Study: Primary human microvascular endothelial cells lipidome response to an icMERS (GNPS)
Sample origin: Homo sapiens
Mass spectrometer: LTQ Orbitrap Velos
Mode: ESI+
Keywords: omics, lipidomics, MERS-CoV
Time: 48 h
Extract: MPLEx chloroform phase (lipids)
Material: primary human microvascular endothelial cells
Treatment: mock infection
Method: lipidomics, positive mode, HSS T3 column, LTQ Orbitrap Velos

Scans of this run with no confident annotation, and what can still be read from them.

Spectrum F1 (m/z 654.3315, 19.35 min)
135.1342 44
353.3166 50
492.1201 46
515.1779 51
525.1837 166
581.2430 999 C29H43O8P2+
622.8322 47
637.3054 357 C33H51O8P2+
Assignment: Ion formula probably C33H54NO8P2+. Confidence 0.58.
Ranked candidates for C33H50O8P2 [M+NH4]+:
CC(C)(C)c1ccc(OP2(=O)OCC3(CO2)COP(=O)(Oc2ccc(C(C)(C)C)cc2C(C)(C)C)OC3)c(C(C)(C)C)c1 0.33
something else 0.67

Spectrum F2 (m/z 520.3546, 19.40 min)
307.1097 60 C16H20O4P+
363.1722 999 C20H28O4P+
419.2347 827 C24H36O4P+
475.2975 237 C28H44O4P+
Assignment: [M+NH4]+ of C30H47O4P; best candidate, uncertain: bis(2,4-ditert-butylphenyl) ethyl phosphate, CCOP(=O)(Oc1ccc(C(C)(C)C)cc1C(C)(C)C)Oc1ccc(C(C)(C)C)cc1C(C)(C)C. This scan alone may not settle the call. Confidence 0.58.
Ranked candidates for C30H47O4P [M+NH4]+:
bis(2,4-ditert-butylphenyl) ethyl phosphate, CCOP(=O)(Oc1ccc(C(C)(C)C)cc1C(C)(C)C)Oc1ccc(C(C)(C)C)cc1C(C)(C)C 0.58
something else 0.42

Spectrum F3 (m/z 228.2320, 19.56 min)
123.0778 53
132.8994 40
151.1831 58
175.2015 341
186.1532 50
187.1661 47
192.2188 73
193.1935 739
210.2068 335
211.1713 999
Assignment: Ion formula probably C14H30NO+. Much of the strong signal is not assigned to this ion.

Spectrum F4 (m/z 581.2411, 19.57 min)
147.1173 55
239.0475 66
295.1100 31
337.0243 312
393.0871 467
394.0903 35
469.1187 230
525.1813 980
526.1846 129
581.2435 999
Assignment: Losses from the precursor: C4H8 to 525.1813. Small ions: 147.1173 C11H15+. Formula: undetermined. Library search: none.

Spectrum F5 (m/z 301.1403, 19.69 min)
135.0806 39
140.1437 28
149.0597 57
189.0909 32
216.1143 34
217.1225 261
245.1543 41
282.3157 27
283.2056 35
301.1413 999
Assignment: Small ions: 140.1437 C9H18N+, 135.0806 C9H11O+. Formula: undetermined. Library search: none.

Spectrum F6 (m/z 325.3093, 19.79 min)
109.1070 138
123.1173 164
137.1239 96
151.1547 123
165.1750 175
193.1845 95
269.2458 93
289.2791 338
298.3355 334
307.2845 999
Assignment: The ion is C21H41O2+. This scan alone may not settle the call. Much of the strong signal is not assigned to this ion.

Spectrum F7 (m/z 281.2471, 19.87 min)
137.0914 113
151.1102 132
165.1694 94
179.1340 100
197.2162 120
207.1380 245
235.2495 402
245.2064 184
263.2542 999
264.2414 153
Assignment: The ion is C18H33O2+. This scan alone may not settle the call. Much of the strong signal is not assigned to this ion.

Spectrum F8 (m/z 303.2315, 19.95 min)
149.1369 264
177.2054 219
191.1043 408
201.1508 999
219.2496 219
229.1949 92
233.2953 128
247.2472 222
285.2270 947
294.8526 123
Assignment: Ion formula probably C20H31O2+. Much of the strong signal is not assigned to this ion.

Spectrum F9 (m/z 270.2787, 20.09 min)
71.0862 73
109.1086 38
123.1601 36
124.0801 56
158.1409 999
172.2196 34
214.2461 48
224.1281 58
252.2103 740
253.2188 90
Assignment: Ion formula probably C17H36NO+. This scan alone may not settle the call. Much of the strong signal is not assigned to this ion.

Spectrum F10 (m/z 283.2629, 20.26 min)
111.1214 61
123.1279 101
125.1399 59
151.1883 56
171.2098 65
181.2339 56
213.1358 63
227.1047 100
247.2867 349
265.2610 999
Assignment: Ion formula probably C18H35O2+. Much of the strong signal is not assigned to this ion.

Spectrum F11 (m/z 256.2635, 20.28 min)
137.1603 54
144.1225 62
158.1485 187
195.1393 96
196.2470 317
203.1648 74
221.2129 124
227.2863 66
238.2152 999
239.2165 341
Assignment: Ion formula probably C16H34NO+. Much of the strong signal is not assigned to this ion.

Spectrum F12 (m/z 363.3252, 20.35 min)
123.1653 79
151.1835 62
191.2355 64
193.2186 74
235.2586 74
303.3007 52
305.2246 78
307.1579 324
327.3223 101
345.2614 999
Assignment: Ion formula probably C24H43O2+. This scan alone may not settle the call. Much of the strong signal is not assigned to this ion.

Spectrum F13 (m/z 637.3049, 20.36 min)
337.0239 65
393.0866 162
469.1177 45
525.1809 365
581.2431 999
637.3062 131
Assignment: Losses from the precursor: C4H8 to 581.2431. Tentative formulas, best first: C29H49O15+ (96% of fragment height). Top candidate: [M+H]+ of C29H48O15. Under C29H49O15+: fragments: 581.2431 C25H41O15+, 525.1809 C21H33O15+, 469.1177 C17H25O15+, 393.0866 C11H21O15+, 337.0239 C7H13O15+. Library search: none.

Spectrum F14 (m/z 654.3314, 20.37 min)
120.1251 44
237.9575 43
273.8088 43
393.0873 72 C15H23O8P2+
404.1584 46 C14H32NO8P2+
469.1068 45
525.1780 243 C25H35O8P2+
581.2424 999 C29H43O8P2+
598.2445 207
637.3065 251 C33H51O8P2+
Assignment: Ion formula probably C33H54NO8P2+. Confidence 0.58.
Ranked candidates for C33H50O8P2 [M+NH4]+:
CC(C)(C)c1ccc(OP2(=O)OCC3(CO2)COP(=O)(Oc2ccc(C(C)(C)C)cc2C(C)(C)C)OC3)c(C(C)(C)C)c1 0.33
something else 0.67

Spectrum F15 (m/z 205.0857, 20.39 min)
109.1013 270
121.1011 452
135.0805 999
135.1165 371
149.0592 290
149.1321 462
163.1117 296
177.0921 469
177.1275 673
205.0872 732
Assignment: Ion formula probably C12H13O3+.

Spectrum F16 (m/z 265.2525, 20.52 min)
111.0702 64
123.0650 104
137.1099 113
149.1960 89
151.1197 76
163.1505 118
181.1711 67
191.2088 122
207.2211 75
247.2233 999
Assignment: The ion is C18H33O+. This scan alone may not settle the call. Much of the strong signal is not assigned to this ion.

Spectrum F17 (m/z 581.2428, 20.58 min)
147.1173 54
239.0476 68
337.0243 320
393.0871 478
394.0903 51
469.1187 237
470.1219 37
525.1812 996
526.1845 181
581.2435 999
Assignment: Losses from the precursor: C4H8 to 525.1812. Small ions: 147.1173 C11H15+. Formula: undetermined. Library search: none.

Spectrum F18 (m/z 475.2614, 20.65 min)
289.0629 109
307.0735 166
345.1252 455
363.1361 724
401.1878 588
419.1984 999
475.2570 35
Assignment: Losses from the precursor: C4H8 to 419.1984. Tentative formulas, best first: C27H40O5P+ (100% of fragment height). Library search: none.

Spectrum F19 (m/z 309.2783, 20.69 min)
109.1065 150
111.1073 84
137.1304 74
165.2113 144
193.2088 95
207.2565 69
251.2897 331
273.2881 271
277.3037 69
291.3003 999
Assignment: Ion formula probably C20H37O2+. Much of the strong signal is not assigned to this ion.

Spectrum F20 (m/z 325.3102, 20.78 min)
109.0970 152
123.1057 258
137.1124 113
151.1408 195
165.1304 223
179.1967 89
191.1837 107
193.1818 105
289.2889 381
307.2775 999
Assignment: The ion is C21H41O2+. This scan alone may not settle the call. Much of the strong signal is not assigned to this ion.

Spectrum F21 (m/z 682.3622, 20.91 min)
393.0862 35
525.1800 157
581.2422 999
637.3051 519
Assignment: Losses from the precursor: C2H7N to 637.3051. Tentative formulas, best first: C31H56NO15+ (100% of fragment height). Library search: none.

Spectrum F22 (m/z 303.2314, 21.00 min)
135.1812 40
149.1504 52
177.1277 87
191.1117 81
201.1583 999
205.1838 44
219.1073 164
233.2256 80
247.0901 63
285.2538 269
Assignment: Ion formula probably C20H31O2+. This scan alone may not settle the call. Much of the strong signal is not assigned to this ion.

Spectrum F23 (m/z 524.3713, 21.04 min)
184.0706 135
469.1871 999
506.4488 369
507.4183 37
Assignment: Ion formula probably C26H55NO7P+. This scan alone may not settle the call. Much of the strong signal is not assigned to this ion.

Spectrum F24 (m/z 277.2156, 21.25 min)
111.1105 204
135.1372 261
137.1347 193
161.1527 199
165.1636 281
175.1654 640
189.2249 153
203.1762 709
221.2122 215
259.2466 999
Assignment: The ion is C18H29O2+. This scan alone may not settle the call. Much of the strong signal is not assigned to this ion.

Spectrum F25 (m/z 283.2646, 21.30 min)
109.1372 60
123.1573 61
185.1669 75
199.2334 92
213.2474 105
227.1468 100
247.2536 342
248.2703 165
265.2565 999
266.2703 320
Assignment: Ion formula probably C18H35O2+. This scan alone may not settle the call. Much of the strong signal is not assigned to this ion.

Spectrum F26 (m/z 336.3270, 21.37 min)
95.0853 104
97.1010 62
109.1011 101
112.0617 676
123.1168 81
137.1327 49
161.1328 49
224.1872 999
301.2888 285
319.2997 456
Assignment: The ion is C22H42NO+.

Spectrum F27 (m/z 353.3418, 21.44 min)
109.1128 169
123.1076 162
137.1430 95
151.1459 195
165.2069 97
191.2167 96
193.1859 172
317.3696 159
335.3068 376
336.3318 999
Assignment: The ion is C23H45O2+. This scan alone may not settle the call. Much of the strong signal is not assigned to this ion.

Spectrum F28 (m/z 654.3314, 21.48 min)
123.0674 46
260.1391 49
310.8656 42
393.0871 86 C15H23O8P2+
421.9942 42
516.0471 41
525.1879 124
581.2425 999 C29H43O8P2+
637.3059 317 C33H51O8P2+
652.7425 45
Assignment: Ion formula probably C33H54NO8P2+. Confidence 0.58.
Ranked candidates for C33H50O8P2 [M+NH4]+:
CC(C)(C)c1ccc(OP2(=O)OCC3(CO2)COP(=O)(Oc2ccc(C(C)(C)C)cc2C(C)(C)C)OC3)c(C(C)(C)C)c1 0.33
something else 0.67

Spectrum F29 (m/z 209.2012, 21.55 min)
100.1119 45 C6H14N+
139.1231 23 C8H15N2+
149.0235 12
153.1389 10 C9H17N2+
182.1904 33 C12H24N+
209.2014 999 C13H25N2+ precursor
Assignment: C13H25N2+; most likely C13H24N2 as [M+H]+. No structure assigned. Confidence 0.81.

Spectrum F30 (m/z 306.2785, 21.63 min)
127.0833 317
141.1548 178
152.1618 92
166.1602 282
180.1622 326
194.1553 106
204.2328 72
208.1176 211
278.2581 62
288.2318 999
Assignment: The ion is C20H36NO+. This scan alone may not settle the call. Much of the strong signal is not assigned to this ion.

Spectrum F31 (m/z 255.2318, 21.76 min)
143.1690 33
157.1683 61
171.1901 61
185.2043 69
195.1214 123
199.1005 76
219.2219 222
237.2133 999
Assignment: The ion is C16H31O2+. This scan alone may not settle the call. Much of the strong signal is not assigned to this ion.

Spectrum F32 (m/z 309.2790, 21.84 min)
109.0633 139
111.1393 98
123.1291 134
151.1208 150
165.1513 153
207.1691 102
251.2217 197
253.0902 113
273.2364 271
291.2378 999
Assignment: The ion is C20H37O2+. This scan alone may not settle the call. Much of the strong signal is not assigned to this ion.

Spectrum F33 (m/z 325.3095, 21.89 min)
95.0853 627 C7H11+
97.1010 495 C7H13+
109.1011 999 C8H13+
111.1167 517 C8H15+
123.1168 931 C9H15+
137.1326 486 C10H17+
149.1326 275 C11H17+
151.1483 561 C11H19+
165.1641 353 C12H21+
293.1864 284
Assignment: C21H41O2+; most likely C21H40O2 as [M+H]+. No structure assigned. Confidence 0.89.

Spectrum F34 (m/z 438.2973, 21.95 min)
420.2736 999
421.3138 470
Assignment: The ion is C21H45NO6P+. This scan alone may not settle the call. Much of the strong signal is not assigned to this ion.
